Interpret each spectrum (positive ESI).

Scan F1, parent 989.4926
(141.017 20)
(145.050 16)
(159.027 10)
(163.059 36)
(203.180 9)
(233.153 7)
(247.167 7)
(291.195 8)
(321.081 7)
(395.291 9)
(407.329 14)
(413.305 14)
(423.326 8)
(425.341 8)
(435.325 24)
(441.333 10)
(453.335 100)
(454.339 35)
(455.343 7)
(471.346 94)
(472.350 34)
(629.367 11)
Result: [M+H]+ of C48H76O21; a weak lead is CC1(C)CCC2(C(=O)OC3OC(CO)C(O)C(O)C3O)CCC3(C)C(=CCC4C5(C)CC(O)C(OC6OC(C(=O)O)C(O)C(O)C6OC6OC(CO)C(O)C(O)C6O)C(C)(CO)C5CCC43C)C2C1 or something close to it. Eluted at 5.0 min.
Peaks: 629.367: C36H53O9+; 471.346: C30H47O4+; 453.335: C30H45O3+; 441.333: C29H45O3+; 435.325: C30H43O2+; 425.341: C29H45O2+; 423.326: C29H43O2+; 413.305: C27H41O3+; 407.329: C29H43O+; 321.081: C12H17O10+; 291.195: C18H27O3+; 233.153: C15H21O2+; 203.180: C15H23+; 163.059: C6H11O5+; 145.050: C6H9O4+

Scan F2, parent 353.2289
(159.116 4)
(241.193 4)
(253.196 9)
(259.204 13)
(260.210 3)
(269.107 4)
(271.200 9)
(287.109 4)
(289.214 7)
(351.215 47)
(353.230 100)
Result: Ion formula probably C18H34NaO5+. Eluted at 5.2 min.

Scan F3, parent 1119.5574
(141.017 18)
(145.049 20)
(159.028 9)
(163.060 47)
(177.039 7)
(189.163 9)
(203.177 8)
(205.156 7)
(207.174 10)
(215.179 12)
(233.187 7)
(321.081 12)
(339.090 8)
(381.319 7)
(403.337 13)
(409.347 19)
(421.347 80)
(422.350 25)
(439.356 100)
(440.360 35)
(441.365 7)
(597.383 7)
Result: [M+H]+ of C54H86O24; a weak lead is CC1(C)CCC2(C(=O)OC3OC(CO)C(O)C(O)C3O)CCC3(C)C(=CCC4C5(C)CCC(OC6OC(C(=O)O)C(O)C(O)C6OC6OC(CO)C(OC7OC(CO)C(O)C(O)C7O)C(O)C6O)C(C)(C)C5CCC43C)C2C1 or something close to it. Eluted at 5.4 min.
Peaks: 439.356: C30H47O2+; 421.347: C30H45O+; 409.347: C29H45O+; 403.337: C30H43+; 339.090: C12H19O11+; 321.081: C12H17O10+; 215.179: C16H23+; 207.174: C14H23O+; 189.163: C14H21+; 177.039: C6H9O6+; 163.060: C6H11O5+; 159.028: C6H7O5+; 145.049: C6H9O4+; 141.017: C6H5O4+

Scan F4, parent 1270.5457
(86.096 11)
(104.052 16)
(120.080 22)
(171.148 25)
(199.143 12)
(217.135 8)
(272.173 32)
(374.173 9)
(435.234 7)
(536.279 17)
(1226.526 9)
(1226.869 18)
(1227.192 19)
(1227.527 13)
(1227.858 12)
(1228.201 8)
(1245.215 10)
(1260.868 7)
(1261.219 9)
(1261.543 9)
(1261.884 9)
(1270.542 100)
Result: Small ions: 120.080 C8H10N+, 86.096 C5H12N+. Often a marker: 120.080 (phenylalanine immonium), 86.096 (leucine or isoleucine immonium); isomers are possible. No formula scored well. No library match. Eluted at 5.6 min.

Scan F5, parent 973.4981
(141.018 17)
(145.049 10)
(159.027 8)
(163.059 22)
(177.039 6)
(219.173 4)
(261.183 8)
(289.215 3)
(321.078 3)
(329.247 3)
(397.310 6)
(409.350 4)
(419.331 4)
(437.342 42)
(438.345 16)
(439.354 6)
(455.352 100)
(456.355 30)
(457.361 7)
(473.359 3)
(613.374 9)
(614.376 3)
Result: [M+H]+ of C48H76O20; a weak lead is CC1(C)CCC2(C(=O)OC3OC(CO)C(O)C(O)C3O)CCC3(C)C(=CCC4C5(C)CCC(OC6OC(C(=O)O)C(O)C(O)C6OC6OC(CO)C(O)C(O)C6O)C(C)(CO)C5CCC43C)C2C1 or something close to it. Eluted at 5.6 min.
Peaks: 455.352: C30H47O3+; 439.354: C30H47O2+; 437.342: C30H45O2+; 397.310: C27H41O2+; 261.183: C17H25O2+; 177.039: C6H9O6+; 163.059: C6H11O5+; 145.049: C6H9O4+; 141.018: C6H5O4+

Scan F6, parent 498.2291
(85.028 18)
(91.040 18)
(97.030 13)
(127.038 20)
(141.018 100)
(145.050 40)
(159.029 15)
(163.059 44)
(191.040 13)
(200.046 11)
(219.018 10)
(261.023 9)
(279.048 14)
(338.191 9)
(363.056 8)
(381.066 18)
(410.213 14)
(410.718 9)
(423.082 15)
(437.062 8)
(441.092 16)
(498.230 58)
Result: Small ions: 85.028 C4H5O2+. No formula scored well. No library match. Eluted at 5.6 min.

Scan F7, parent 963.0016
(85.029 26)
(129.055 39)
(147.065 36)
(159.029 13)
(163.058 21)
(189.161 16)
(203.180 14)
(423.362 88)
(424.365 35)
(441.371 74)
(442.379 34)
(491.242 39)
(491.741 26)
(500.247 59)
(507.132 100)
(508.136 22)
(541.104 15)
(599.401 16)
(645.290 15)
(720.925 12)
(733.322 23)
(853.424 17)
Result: Small ions: 85.029 C4H5O2+. No formula scored well. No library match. Eluted at 5.8 min.

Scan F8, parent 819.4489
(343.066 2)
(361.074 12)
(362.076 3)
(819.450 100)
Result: [M+Na]+ of C42H68O14; a weak lead is Soyasaponin III, CC1(C)CC(O)C2(C)CCC3(C)C(=CCC4C5(C)CCC(OC6OC(C(=O)O)C(O)C(O)C6OC6OC(CO)C(O)C(O)C6O)C(C)(CO)C5CCC43C)C2C1 or something close to it. Eluted at 5.9 min.
Ranked candidates for C42H68O14 [M+Na]+: Soyasaponin III, CC1(C)CC(O)C2(C)CCC3(C)C(=CCC4C5(C)CCC(OC6OC(C(=O)O)C(O)C(O)C6OC6OC(CO)C(O)C(O)C6O)C(C)(CO)C5CCC43C)C2C1: 0.58; CC1(C)CC2C3=CCC4C5(C)CCC(OC6OC(C(=O)O)C(O)C(O)C6OC6OC(CO)C(O)C(O)C6O)C(C)(CO)C5CCC4(C)C3(C)CCC2(C)CC1O: 0.06; CC1(C)CCC2(CO)C(O)CC3(C)C(=CCC4C5(C)CCC(OC6OC(C(=O)O)C(O)C(O)C6OC6OC(CO)C(O)C(O)C6O)C(C)(C)C5CCC43C)C2C1: 0.06; not listed: 0.30
Peaks: 819.450: C42H68NaO14+ precursor; 343.066: C14H15O10+

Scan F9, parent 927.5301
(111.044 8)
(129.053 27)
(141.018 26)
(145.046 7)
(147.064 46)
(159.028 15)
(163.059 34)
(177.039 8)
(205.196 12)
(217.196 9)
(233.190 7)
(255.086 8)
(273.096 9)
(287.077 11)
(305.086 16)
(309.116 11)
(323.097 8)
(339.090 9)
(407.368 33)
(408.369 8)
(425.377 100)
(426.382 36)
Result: Ion C48H79O17+, likely [M+H]+ of C48H78O17; structure open. Eluted at 6.0 min.
Ranked candidates for C48H78O17 [M+H]+: CC1OC(OC2C(OC3C(OC4CCC5(C)C(CCC6(C)C5CC=C5C7CC(C)(C)CC(O)C7(C)CCC56C)C4(C)C)OC(C(=O)O)C(O)C3O)OC(CO)C(O)C2O)C(O)C(O)C1O: 0.30; not listed: 0.70
Peaks: 425.377: C30H49O+; 407.368: C30H47+; 339.090: C12H19O11+; 323.097: C12H19O10+; 309.116: C12H21O9+; 305.086: C12H17O9+; 287.077: C12H15O8+; 273.096: C12H17O7+; 255.086: C12H15O6+; 233.190: C16H25O+; 217.196: C16H25+; 205.196: C15H25+; 177.039: C6H9O6+; 163.059: C6H11O5+; 159.028: C6H7O5+; 147.064: C6H11O4+; 141.018: C6H5O4+; 111.044: C6H7O2+

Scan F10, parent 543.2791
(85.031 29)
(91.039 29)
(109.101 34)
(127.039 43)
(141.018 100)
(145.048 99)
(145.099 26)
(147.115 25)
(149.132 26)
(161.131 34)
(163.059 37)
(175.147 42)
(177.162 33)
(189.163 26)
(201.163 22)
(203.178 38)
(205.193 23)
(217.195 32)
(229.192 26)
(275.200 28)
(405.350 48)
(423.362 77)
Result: Ion formula probably C27H43O11+. This spectrum alone may not be enough to confirm it. Eluted at 6.0 min.
Ranked candidates for C27H42O11 [M+H]+: Cortolone-3-glucuronide, CC12CC(OC3OC(C(=O)O)C(O)C(O)C3O)CCC1CCC1C2C(=O)CC2(C)C1CCC2(O)C(O)CO: 0.15; CC12CCC(OC3OC(C(=O)O)C(O)C(O)C3O)CC1CCC1C2C(=O)CC2(C)C1CCC2(O)C(O)CO: 0.09; not listed: 0.76
Peaks: 275.200: C18H27O2+; 217.195: C16H25+; 205.193: C15H25+; 203.178: C15H23+; 201.163: C15H21+; 189.163: C14H21+; 177.162: C13H21+; 163.059: C6H11O5+; 161.131: C12H17+; 149.132: C11H17+; 147.115: C11H15+; 141.018: C6H5O4+; 127.039: C6H7O3+; 109.101: C8H13+; 91.039: C3H7O3+

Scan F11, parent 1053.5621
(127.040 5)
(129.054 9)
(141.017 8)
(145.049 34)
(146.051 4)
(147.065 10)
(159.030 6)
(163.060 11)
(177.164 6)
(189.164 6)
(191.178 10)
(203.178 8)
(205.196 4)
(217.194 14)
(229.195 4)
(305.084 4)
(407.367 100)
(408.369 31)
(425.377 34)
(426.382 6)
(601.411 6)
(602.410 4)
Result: [M+H-2H2O]+ of C54H88O22; a weak lead is CC1OC(OC2C(OC3C(OC4CCC5(C)C(CCC6(C)C5CC=C5C7CC(C)(C)CC(O)C7(C)CCC56C)C4(C)C)OC(C(=O)O)C(O)C3O)OC(CO)C(O)C2OC2OC(CO)C(O)C(O)C2O)C(O)C(O)C1O or something close to it. Eluted at 6.2 min.
Ranked candidates for C54H88O22 [M+H-2H2O]+: CC1OC(OC2C(OC3C(OC4CCC5(C)C(CCC6(C)C5CC=C5C7CC(C)(C)CC(O)C7(C)CCC56C)C4(C)C)OC(C(=O)O)C(O)C3O)OC(CO)C(O)C2OC2OC(CO)C(O)C(O)C2O)C(O)C(O)C1O: 0.08; CC1OC(OC2C(OC3C(OC4CCC5(C)C(CCC6(C)C5CC=C5C7CC(C)(C)CC(OC8OC(CO)C(O)C(O)C8O)C7(C)CCC56C)C4(C)C)OC(C(=O)O)C(O)C3O)OC(CO)C(O)C2O)C(O)C(O)C1O: 0.05; not listed: 0.87
Peaks: 425.377: C30H49O+; 407.367: C30H47+; 229.195: C17H25+; 217.194: C16H25+; 205.196: C15H25+; 203.178: C15H23+; 191.178: C14H23+; 189.164: C14H21+; 177.164: C13H21+; 163.060: C6H11O5+; 159.030: C6H7O5+; 147.065: C6H11O4+; 145.049: C6H9O4+; 141.017: C6H5O4+; 129.054: C6H9O3+

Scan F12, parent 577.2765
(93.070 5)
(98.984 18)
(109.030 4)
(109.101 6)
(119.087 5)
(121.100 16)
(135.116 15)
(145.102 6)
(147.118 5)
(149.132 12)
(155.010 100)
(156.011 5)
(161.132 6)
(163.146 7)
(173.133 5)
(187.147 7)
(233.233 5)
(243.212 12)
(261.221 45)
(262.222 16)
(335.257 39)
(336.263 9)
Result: Ion formula probably C27H46O11P+. Eluted at 6.3 min.
Peaks: 335.257: C21H35O3+; 261.221: C18H29O+; 243.212: C18H27+; 187.147: C14H19+; 173.133: C13H17+; 161.132: C12H17+; 155.010: C3H8O5P+; 149.132: C11H17+; 135.116: C10H15+; 109.101: C8H13+; 98.984: H4O4P+; 93.070: C7H9+

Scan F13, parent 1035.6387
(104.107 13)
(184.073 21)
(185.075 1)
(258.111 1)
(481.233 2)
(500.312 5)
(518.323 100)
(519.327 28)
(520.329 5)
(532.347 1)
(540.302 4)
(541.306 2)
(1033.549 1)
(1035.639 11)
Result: Probably LPC 18:3, C26H48NO7P, as [2M+H]+. This ion alone may not settle the call. Eluted at 6.5 min.
Peaks: 1035.639: C52H97N2O14P2+ precursor; 184.073: C5H15NO4P+; 104.107: C5H14NO+

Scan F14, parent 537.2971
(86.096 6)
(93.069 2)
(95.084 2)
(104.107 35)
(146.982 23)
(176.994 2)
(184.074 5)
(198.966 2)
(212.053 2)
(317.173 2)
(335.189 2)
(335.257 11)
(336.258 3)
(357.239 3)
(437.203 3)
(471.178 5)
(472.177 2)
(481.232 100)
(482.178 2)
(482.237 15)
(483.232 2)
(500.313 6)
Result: Small ions: 104.107 C5H14NO+, 86.096 C5H12N+. Often a marker: 104.107 (choline); isomers are possible. No formula scored well. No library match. Eluted at 6.5 min.

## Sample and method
Source given for the study: food metagenome
Instrument: maXis
Preparation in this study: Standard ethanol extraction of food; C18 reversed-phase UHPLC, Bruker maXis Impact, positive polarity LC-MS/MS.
Extract: ethanol
Method: C18 RP-UHPLC, maXis Impact, positive LC-MS/MS
Study: GFOP - Food - Plate13 complex
